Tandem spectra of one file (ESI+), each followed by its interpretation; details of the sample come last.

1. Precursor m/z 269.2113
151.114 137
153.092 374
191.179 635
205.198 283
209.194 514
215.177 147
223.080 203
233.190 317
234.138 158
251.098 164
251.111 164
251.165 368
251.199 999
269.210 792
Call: The ion is C16H29O3+. Elutes at 1102 s.

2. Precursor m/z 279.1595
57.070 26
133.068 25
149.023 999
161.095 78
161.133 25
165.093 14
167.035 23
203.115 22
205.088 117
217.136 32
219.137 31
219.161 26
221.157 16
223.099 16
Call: Tentatively Dibutyl phthalate, CCCCOC(=O)c1ccccc1C(=O)OCCCC or a related isomer (C16H22O4, [M+H]+). Likely class: Benzene and substituted derivatives. Estimated probability 0.50. Elutes at 1102 s.
Peak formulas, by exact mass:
- 205.088 = C12H13O3+ loss of C4H10O
- 149.023 = C8H5O3+ loss of C8H18O
Candidates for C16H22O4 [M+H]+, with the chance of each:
- Dibutyl phthalate, CCCCOC(=O)c1ccccc1C(=O)OCCCC: 50%
- Diisobutyl phthalate, CC(C)COC(=O)c1ccccc1C(=O)OCC(C)C: 11%
- Dibutyl terephthalate, CCCCOC(=O)c1ccc(C(=O)OCCCC)cc1: 10%
- bis(2-methylpropyl) benzene-1,4-dicarboxylate, CC(C)COC(=O)c1ccc(C(=O)OCC(C)C)cc1: 6%
- none of these: 23%

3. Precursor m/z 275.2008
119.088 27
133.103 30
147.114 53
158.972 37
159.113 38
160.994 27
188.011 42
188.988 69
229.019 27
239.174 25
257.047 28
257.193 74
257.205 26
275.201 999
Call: The ion is C18H27O2+. Elutes at 1103 s.

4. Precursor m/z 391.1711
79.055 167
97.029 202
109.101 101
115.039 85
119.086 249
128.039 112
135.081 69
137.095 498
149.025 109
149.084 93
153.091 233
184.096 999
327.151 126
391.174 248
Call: By mass alone: 119.086 C9H11+, 79.055 C6H7+. No formula scored well. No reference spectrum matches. Elutes at 1104 s.

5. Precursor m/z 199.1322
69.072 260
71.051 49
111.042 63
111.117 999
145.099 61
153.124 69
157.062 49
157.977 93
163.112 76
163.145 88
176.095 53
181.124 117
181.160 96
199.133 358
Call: Ion formula probably C11H19O3+. The call may need more than this one scan. Estimated probability 0.58. Elutes at 1108 s.
Peak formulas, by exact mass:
- 199.133 = C11H19O3+ precursor
- 181.124 = C11H17O2+ loss of H2O
- 163.112 = C11H15O+ loss of 2 H2O
- 111.117 = C8H15+ loss of C3H4O3

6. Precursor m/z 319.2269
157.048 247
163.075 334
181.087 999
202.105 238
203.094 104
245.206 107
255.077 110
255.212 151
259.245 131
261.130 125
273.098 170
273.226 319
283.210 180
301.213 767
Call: Likely formula C20H30O3 ([M+H]+, ion C20H31O3+). Elutes at 1108 s.

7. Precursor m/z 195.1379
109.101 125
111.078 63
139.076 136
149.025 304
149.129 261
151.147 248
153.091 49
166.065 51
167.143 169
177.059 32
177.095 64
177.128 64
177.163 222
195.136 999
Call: Precursor loses H2O to 177.128, CO to 167.143, C3H6 to 153.091, C4H8 to 139.076. By mass alone: 109.101 C8H13+. No formula scored well. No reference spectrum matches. Elutes at 1110 s.

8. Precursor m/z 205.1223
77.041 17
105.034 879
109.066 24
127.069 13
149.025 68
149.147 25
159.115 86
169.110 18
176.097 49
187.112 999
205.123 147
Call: [M+H]+ of C13H16O2; best candidate, uncertain: (1-hydroxycyclohexyl)-phenylmethanone, O=C(c1ccccc1)C1(O)CCCCC1. Likely class: Organooxygen compounds. Estimated probability 0.52. Elutes at 1110 s.
Peak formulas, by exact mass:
- 205.123 = C13H17O2+ precursor
- 187.112 = C13H15O+ loss of H2O
- 105.034 = C7H5O+ loss of C6H12O
Candidates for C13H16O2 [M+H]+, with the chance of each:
- (1-hydroxycyclohexyl)-phenylmethanone, O=C(c1ccccc1)C1(O)CCCCC1: 52%
- (2-hydroxycyclohexyl)-phenylmethanone, O=C(c1ccccc1)C1CCCCC1O: 3%
- none of these: 45%

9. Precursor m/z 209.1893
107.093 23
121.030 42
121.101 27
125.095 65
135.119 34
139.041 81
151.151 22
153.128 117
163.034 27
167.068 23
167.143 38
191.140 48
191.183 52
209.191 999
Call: Likely formula C14H24O ([M+H]+, ion C14H25O+). Elutes at 1111 s.

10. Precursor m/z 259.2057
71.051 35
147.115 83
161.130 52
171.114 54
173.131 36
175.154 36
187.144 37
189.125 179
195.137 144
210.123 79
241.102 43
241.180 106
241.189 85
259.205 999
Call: The ion is C18H27O+. A better scan would help confirm this. Elutes at 1111 s.

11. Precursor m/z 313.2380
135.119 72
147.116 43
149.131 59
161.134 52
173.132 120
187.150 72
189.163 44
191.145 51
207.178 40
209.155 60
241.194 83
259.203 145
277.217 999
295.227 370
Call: Ion formula probably C18H33O4+. A better scan would help confirm this. Estimated probability 0.84. Elutes at 1111 s.
Peak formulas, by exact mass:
- 295.227 = C18H31O3+ loss of H2O
- 277.217 = C18H29O2+ loss of 2 H2O
- 209.155 = C13H21O2+ loss of C5H12O2
- 161.134 = C12H17+ loss of C6H16O4

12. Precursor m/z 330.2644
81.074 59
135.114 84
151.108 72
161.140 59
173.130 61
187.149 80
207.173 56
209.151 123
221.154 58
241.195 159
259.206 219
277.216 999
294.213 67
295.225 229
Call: Likely formula C18H32O4 ([M+NH4]+, ion C18H36NO4+). Estimated probability 0.79. Elutes at 1111 s.
Peak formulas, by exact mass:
- 277.216 = C18H29O2+ loss of 2 H2O + NH3
- 259.206 = C18H27O+ loss of H9NO3
- 241.195 = C18H25+ loss of H11NO4

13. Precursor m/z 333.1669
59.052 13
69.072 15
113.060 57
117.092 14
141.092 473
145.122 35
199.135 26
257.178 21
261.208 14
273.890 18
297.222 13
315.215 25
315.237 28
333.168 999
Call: Ion formula probably C17H26NaO5+. This ion alone may not settle the call. Estimated probability 0.63. Elutes at 1112 s.
Peak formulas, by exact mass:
- 333.168 = C17H26NaO5+ precursor
- 257.178 = C14H25O4+ loss of C3HNaO
- 199.135 = C11H19O3+ loss of C6H7NaO2
- 141.092 = C8H13O2+ loss of C9H13NaO3
- 113.060 = C6H9O2+

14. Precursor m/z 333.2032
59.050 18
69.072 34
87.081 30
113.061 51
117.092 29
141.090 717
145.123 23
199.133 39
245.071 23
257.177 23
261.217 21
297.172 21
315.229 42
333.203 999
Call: Ion formula probably C18H30NaO4+. This ion alone may not settle the call. Estimated probability 0.69. Elutes at 1112 s.
Peak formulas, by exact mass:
- 333.203 = C18H30NaO4+ precursor
- 141.090 = C6H14NaO2+ loss of C12H16O2
- 113.061 = C6H9O2+
- 87.081 = C5H11O+

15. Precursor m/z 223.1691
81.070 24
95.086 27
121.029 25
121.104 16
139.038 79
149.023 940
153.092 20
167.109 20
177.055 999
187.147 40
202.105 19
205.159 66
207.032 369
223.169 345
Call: Ion formula probably C14H23O2+. A better scan would help confirm this. Much of the strong signal is not assigned to this ion. Elutes at 1113 s.

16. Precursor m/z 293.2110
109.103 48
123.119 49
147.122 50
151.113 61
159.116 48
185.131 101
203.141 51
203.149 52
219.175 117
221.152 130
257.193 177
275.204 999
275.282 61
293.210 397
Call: Likely formula C18H28O3 ([M+H]+, ion C18H29O3+). Estimated probability 0.84. Elutes at 1114 s.
Peak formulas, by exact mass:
- 293.210 = C18H29O3+ precursor
- 275.204 = C18H27O2+ loss of H2O
- 219.175 = C15H23O+ loss of C3H6O2
- 151.113 = C10H15O+ loss of C8H14O2
- 109.103 = C8H13+ loss of C10H16O3

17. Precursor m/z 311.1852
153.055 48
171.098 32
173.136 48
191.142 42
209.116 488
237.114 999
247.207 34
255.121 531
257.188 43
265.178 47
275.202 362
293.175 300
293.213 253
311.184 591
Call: Ion formula probably C17H27O5+. A better scan would help confirm this. Elutes at 1114 s.

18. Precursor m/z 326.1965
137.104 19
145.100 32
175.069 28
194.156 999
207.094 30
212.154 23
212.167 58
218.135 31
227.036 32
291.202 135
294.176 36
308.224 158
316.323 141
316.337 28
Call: Ion formula probably C17H28NO5+. The call may need more than this one scan. Estimated probability 0.62. Elutes at 1114 s.
Peak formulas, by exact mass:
- 194.156 = C12H20NO+ loss of C5H8O4

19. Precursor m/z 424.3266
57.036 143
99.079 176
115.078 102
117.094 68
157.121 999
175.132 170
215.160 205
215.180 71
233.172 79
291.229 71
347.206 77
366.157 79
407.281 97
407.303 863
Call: The ion is C21H46NO7+. A better scan would help confirm this. Elutes at 1114 s.

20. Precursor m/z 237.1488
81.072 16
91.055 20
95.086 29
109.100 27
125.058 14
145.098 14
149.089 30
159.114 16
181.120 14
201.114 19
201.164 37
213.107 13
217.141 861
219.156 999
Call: Ion formula probably C14H21O3+. The call may need more than this one scan. Much of the strong signal is not assigned to this ion. Elutes at 1115 s.

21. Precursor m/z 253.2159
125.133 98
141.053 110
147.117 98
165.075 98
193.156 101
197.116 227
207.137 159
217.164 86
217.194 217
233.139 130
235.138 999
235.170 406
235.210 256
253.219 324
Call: Ion formula probably C16H29O2+. Elutes at 1115 s.

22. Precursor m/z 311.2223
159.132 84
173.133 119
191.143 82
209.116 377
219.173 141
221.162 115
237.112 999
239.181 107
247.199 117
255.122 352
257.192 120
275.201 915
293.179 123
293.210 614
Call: Likely formula C18H30O4 ([M+H]+, ion C18H31O4+). Elutes at 1115 s.

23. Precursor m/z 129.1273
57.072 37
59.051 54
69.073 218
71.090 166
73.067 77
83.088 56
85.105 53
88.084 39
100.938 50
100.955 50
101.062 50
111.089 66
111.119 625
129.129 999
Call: Ion formula probably C8H17O+. This ion alone may not settle the call. Elutes at 1116 s.

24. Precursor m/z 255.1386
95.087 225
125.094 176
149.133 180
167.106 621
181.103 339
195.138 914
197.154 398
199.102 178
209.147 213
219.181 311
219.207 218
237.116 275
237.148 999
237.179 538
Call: By mass alone: 149.133 C11H17+, 95.087 C7H11+. No formula scored well. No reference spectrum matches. Elutes at 1116 s.

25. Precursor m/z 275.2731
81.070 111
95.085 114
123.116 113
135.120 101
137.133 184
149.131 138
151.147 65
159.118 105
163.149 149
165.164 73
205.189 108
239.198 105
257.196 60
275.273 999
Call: The ion is C20H35+. Elutes at 1118 s.

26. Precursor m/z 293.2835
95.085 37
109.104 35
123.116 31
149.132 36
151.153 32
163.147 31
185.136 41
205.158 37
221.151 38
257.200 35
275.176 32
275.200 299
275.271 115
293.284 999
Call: Ion formula probably C20H37O+. Elutes at 1118 s.

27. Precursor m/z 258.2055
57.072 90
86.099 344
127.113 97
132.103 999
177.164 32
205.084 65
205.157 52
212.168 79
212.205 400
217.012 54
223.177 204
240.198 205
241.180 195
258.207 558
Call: Ion formula probably C14H28NO3+. A better scan would help confirm this. Estimated probability 0.69. Elutes at 1120 s.
Peak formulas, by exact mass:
- 258.207 = C14H28NO3+ precursor
- 241.180 = C14H25O3+ loss of NH3
- 240.198 = C14H26NO2+ loss of H2O
- 132.103 = C6H14NO2+ loss of C8H14O
- 127.113 = C8H15O+ loss of C6H13NO2

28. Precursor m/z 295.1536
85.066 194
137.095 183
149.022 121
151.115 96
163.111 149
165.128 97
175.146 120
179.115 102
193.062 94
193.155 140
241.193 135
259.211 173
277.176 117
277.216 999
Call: Precursor loses C5H8O4 to 163.111. By mass alone: 85.066 C5H9O+. No formula scored well. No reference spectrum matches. Elutes at 1120 s.

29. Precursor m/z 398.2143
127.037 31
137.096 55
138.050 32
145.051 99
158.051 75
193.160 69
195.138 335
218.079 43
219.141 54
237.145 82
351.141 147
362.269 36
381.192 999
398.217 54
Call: Ion formula probably C20H32NO7+. Estimated probability 0.58. Elutes at 1122 s.
Peak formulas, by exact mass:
- 398.217 = C20H32NO7+ precursor
- 381.192 = C20H29O7+ loss of NH3
- 195.138 = C12H19O2+
- 193.160 = C13H21O+
- 145.051 = C6H9O4+
- 137.096 = C9H13O+

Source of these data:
Instrument: TripleTOF 5600
Material: culture medium
Run type: medium control
Treatment: 5.13 M NaCl
Method: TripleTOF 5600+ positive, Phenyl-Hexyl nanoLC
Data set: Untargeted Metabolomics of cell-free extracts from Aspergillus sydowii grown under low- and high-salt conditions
